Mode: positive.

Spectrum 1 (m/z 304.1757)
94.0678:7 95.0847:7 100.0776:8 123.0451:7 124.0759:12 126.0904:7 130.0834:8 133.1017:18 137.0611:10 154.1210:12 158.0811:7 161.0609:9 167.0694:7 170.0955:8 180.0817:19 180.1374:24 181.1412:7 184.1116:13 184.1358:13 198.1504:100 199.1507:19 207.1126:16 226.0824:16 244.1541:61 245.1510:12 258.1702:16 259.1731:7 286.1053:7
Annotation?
The ion is C14H26NO6+. Elutes at 168 s.

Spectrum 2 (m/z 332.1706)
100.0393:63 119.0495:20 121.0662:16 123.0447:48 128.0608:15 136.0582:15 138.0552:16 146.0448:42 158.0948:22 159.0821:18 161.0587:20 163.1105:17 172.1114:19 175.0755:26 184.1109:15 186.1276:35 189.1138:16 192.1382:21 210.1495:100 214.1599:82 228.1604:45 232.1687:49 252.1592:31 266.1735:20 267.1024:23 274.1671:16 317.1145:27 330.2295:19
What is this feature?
Best ion formula, uncertain: C15H26NO7+. Elutes at 172 s.

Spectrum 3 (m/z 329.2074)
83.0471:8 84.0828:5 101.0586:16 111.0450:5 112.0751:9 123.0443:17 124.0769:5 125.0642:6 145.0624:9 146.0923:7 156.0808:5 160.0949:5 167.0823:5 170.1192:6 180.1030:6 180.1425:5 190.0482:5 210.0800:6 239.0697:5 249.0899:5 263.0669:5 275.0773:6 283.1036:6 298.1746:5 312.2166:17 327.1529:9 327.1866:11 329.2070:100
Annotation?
Fragments with one fitting formula: 123.0443 C7H7O2+. Elutes at 158 s.

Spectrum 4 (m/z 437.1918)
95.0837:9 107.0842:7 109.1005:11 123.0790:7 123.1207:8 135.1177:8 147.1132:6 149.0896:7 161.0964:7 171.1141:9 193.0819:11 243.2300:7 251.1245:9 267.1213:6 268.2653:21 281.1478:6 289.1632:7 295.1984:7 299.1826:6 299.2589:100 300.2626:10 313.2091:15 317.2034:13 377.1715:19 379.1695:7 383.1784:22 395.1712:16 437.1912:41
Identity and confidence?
Losses from the precursor: C2H4O2 to 377.1715. Fragments with one fitting formula: 147.1132 C6H15N2O2+, 109.1005 C8H13+. Elutes at 365 s.

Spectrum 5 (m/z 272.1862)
70.0657:7[C4H8N+] 84.0815:14[C5H10N+ (loss of C9H16O4)] 91.0510:4 97.0653:7[C6H9O+ (loss of C8H17NO3)] 109.0657:5[C7H9O+ (loss of C7H17NO3)] 109.1003:4 110.0702:4 114.0507:4 120.0467:5 120.0830:7 133.1028:4 135.0665:4 145.0660:5 147.0411:4 149.0598:5[C9H9O2+ (loss of C5H17NO2)] 172.0742:4 182.0756:5 182.1606:4 191.0840:6 194.0726:5 208.1684:5 209.0942:5 215.0680:5 226.1804:100[C13H24NO2+ (loss of CH2O2)] 227.1821:12 254.1718:10 255.1739:4 272.1851:13[precursor]
Which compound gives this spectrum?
C14H26NO4+; most likely C14H25NO4 as [M+H]+. No structure assigned. Class: Carboxylic acids and derivatives. Confidence 0.84. Elutes at 176 s.

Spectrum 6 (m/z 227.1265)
67.0550:9[C5H7+ (loss of C5H13NaO4)] 79.0537:9[C6H7+ (loss of C4H13NaO4)] 81.0675:11 84.9583:5 91.0512:12 93.0710:23 105.0700:13[C8H9+ (loss of C2H11NaO4)] 107.0863:22[C8H11+ (loss of C2H9NaO4)] 119.0854:11[C9H11+ (loss of CH9NaO4)] 121.1016:100[C9H13+ (loss of CH7NaO4)] 122.1049:9 123.0817:8 130.0777:5 131.0837:23 135.1158:27[C10H15+ (loss of H5NaO4)] 137.0586:6 145.0996:16 149.0948:22 154.0643:5 163.1110:50 167.1056:6 173.0970:7 175.0327:4 181.0739:10 193.0376:8 195.0317:5 199.0887:8 210.1843:5
Which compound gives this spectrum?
Best ion formula, uncertain: C10H20NaO4+. The call may need more than this one scan. Confidence 0.66. Elutes at 183 s.

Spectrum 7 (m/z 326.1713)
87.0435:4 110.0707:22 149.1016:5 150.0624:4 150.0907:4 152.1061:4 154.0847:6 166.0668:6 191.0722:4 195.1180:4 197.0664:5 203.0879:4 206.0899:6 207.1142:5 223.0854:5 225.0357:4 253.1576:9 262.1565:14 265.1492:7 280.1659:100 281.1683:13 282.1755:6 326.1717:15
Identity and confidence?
Tentative formulas, best first: C15H24N3O5+, score 0.32. Losses from the precursor: CH2O2 to 280.1659. Fragments with one fitting formula: 110.0707 C5H8N3+. Possible markers: 110.0707 (histidine immonium). Elutes at 138 s.

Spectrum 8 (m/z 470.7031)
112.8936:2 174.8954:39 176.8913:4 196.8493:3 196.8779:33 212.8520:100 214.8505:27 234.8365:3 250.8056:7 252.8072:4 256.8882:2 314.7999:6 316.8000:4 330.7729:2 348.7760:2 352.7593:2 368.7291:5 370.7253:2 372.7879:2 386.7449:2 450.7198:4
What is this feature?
Likely inorganic or metal-containing ion. Confidence 0.65. Elutes at 14 s.

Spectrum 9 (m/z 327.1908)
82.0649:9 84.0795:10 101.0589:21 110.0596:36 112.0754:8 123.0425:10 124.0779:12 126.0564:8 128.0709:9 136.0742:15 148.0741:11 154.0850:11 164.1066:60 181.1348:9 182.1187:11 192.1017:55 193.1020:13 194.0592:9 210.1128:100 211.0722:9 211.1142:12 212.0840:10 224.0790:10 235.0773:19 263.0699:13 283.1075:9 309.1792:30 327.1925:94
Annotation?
Tentative formulas, best first: C16H27N2O5+, score 0.58. If right, neutral C16H26N2O5, [M+H]+. If C16H27N2O5+: fragment formulas: 211.0722 C9H11N2O4+, 210.1128 C11H16NO3+, 193.1020 C15H13+, 192.1017 C11H14NO2+, 164.1066 C10H14NO+, 128.0709 C6H10NO2+, 112.0754 C6H10NO+, 110.0596 C6H8NO+, 101.0589 C5H9O2+, 82.0649 C5H8N+. Losses from the precursor: H2O to 309.1792. Elutes at 164 s.

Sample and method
Sample origin: Ceratotherium simum simum
Acquired on: maXis
Preparation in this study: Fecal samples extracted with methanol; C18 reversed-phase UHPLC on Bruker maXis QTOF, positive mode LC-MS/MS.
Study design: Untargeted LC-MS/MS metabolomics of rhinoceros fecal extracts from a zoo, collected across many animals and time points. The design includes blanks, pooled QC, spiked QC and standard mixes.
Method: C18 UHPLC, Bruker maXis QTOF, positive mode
Extract: methanol
Material: feces
Study: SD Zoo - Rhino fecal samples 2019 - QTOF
Keywords: rhino, transition, fecal metabolome
Repository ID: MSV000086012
